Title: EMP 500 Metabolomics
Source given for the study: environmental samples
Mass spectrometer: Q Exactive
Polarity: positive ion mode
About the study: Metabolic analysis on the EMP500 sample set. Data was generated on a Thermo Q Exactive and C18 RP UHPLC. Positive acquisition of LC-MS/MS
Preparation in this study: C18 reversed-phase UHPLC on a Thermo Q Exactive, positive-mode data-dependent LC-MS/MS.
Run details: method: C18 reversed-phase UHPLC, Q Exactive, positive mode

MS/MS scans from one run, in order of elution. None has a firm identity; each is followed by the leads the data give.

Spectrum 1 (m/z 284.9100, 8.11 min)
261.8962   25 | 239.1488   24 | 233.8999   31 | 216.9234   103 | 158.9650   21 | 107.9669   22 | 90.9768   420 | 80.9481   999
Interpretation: Likely inorganic or metal-containing ion.

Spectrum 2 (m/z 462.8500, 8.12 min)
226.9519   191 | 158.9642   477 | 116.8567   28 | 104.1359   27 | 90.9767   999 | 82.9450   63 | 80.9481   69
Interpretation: Probably not a sample metabolite as such: salt cluster ion, C4H8O10Cl2Na6K+.

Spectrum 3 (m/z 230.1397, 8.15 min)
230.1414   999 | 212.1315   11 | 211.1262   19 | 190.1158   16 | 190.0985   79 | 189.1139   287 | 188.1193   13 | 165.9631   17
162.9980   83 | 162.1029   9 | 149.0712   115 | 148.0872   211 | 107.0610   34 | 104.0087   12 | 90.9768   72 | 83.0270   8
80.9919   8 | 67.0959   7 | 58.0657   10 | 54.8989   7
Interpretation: Ion formula probably C12H16N5+. Likely class: Diazines.
Peaks:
- 107.0610: C6H7N2+
- 148.0872: C8H10N3+ loss of C4H6N2
- 188.1193: C11H14N3+ loss of CH2N2
- 189.1139: C10H13N4+ loss of C2H3N
- 230.1414: precursor

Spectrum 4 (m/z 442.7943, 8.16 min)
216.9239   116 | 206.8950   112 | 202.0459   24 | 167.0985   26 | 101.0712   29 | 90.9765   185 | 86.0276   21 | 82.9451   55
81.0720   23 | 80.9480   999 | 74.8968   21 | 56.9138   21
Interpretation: Likely inorganic or metal-containing ion.

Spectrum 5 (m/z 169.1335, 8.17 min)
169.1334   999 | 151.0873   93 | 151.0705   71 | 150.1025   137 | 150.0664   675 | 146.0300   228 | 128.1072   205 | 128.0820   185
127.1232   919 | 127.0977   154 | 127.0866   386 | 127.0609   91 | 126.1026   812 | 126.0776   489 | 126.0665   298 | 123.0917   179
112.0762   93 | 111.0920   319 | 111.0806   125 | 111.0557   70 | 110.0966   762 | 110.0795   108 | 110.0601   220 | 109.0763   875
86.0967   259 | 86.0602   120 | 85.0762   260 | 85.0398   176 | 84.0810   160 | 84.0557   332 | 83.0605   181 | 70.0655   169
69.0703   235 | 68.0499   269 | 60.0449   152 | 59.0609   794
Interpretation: C9H17N2O+; most likely C9H16N2O as [M+H]+. No structure assigned.
Peaks:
- 59.0609: C2H7N2+
- 60.0449: C2H6NO+
- 68.0499: C4H6N+
- 69.0703: C5H9+
- 70.0655: C4H8N+ loss of C5H9NO
- 83.0605: C4H7N2+ loss of C5H10O
- 84.0810: C5H10N+ loss of C4H7NO
- 85.0398: C3H5N2O+ loss of C6H12
- 85.0762: C4H9N2+ loss of C5H8O
- 86.0602: C4H8NO+ loss of C5H9N
- 86.0967: C5H12N+ loss of C4H5NO
- 109.0763: C6H9N2+ loss of C3H8O
- 110.0601: C6H8NO+ loss of C3H9N
- 110.0966: C7H12N+ loss of C2H5NO
- 111.0557: C5H7N2O+ loss of C4H10
- 111.0806: C7H11O+ loss of C2H6N2
- 111.0920: C6H11N2+ loss of C3H6O
- 112.0762: C6H10NO+ loss of C3H7N
- 123.0917: C7H11N2+ loss of C2H6O
- 127.0866: C6H11N2O+ loss of C3H6
- 127.1232: C7H15N2+ loss of C2H2O
- 128.1072: C7H14NO+ loss of C2H3N
- 169.1334: precursor

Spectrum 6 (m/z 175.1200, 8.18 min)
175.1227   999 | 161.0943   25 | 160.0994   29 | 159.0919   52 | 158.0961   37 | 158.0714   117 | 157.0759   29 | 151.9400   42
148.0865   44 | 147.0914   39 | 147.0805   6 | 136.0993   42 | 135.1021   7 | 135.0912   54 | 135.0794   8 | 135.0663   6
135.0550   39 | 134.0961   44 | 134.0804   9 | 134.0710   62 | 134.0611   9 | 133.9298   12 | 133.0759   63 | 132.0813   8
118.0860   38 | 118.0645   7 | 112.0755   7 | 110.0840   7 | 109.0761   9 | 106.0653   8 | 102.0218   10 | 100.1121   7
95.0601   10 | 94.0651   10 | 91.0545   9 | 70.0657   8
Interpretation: Ion formula probably C11H15N2+.

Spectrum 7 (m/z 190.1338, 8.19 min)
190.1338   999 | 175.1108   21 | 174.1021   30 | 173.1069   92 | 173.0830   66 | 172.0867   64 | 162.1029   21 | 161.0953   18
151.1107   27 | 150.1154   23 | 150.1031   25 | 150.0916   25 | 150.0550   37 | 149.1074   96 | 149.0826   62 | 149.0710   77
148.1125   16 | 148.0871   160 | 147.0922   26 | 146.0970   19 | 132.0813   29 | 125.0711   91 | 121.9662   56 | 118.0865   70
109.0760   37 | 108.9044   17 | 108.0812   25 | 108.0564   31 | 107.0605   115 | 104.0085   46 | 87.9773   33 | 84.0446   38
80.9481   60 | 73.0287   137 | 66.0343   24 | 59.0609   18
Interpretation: Ion formula probably C11H16N3+. This spectrum alone may not be enough to confirm it.

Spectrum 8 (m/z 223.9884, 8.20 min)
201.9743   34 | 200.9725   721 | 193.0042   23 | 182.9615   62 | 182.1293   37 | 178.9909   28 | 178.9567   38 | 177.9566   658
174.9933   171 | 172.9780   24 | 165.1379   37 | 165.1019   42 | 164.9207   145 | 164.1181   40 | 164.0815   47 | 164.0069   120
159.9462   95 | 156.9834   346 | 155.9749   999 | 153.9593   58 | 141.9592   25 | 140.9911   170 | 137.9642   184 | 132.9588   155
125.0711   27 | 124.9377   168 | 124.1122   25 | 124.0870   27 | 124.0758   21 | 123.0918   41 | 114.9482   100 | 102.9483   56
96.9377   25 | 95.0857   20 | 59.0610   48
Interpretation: Likely inorganic or metal-containing ion.

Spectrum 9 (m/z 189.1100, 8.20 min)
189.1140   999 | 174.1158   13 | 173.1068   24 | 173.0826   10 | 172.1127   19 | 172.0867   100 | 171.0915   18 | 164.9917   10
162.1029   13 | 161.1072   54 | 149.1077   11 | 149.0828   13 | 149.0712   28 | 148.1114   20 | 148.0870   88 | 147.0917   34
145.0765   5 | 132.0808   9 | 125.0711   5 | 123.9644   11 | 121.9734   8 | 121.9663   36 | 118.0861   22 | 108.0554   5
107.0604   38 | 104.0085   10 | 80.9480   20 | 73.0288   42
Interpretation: Small ions: 118.0861 C5H12NO2+, 108.0554 C5H6N3+, 107.0604 C6H7N2+.

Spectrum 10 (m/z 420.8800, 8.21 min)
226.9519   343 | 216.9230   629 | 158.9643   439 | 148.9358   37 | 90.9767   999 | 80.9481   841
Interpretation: Likely inorganic or metal-containing ion.

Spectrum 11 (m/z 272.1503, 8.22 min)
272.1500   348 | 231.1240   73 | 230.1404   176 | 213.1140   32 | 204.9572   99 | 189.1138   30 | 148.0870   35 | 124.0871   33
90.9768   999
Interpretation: Ion formula probably C14H18N5O+. Some main peaks are unassigned, so the spectrum may be mixed.

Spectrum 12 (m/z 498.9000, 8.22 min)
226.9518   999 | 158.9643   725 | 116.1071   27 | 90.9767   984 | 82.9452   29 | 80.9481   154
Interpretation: Probably not a sample metabolite as such: salt cluster ion, C7H3O10F6Na6+.

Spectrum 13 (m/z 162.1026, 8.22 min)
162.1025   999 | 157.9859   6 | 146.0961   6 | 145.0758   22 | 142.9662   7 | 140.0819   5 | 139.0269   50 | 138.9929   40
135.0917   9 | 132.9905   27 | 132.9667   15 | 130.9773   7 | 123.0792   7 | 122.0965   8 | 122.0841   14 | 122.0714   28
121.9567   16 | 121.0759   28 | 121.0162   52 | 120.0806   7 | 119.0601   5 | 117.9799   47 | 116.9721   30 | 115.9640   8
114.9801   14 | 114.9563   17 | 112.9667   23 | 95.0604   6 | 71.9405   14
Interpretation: Composition C9H12N3+; not identified further. A better scan would help confirm this.

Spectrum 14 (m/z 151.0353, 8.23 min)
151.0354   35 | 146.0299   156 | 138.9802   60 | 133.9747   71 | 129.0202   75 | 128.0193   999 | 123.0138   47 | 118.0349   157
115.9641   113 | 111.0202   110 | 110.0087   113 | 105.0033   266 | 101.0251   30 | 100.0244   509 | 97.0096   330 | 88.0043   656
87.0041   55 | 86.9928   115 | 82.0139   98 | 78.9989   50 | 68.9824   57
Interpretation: Probably not a sample metabolite as such: magnesium adduct ion, MgC5H7N2O2+. A better scan would help confirm this.

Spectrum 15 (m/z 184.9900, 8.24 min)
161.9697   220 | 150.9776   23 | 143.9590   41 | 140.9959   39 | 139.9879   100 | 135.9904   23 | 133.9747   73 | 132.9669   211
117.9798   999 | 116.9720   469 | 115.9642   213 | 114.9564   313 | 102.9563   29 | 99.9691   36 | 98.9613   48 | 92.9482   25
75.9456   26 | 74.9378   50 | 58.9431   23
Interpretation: Likely inorganic or metal-containing ion.

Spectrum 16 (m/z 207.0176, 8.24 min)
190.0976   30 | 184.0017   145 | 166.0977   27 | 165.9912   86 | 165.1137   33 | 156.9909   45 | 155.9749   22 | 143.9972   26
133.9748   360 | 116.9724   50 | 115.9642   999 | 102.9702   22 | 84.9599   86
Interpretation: Likely inorganic or metal-containing ion. A better scan would help confirm this.
